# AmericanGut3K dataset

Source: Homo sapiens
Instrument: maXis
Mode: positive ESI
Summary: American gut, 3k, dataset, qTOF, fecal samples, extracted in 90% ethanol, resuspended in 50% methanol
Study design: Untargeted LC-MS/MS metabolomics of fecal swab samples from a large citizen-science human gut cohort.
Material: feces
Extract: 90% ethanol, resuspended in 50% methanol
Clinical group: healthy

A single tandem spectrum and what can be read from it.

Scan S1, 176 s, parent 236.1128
117.0558	68
120.9837	71
159.0646	999	C7H11O4+ (C2H7NO2 lost)
160.0704	112
176.0048	124
193.0309	89
212.9467	86
213.9210	74
219.1212	56
220.9505	130
227.8844	62
Result: Tentatively triacetin, CC(=O)OCC(COC(C)=O)OC(C)=O or a related isomer (C9H14O6, [M+NH4]+).
Structure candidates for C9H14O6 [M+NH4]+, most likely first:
triacetin, CC(=O)OCC(COC(C)=O)OC(C)=O, p=0.47
not listed, p=0.53
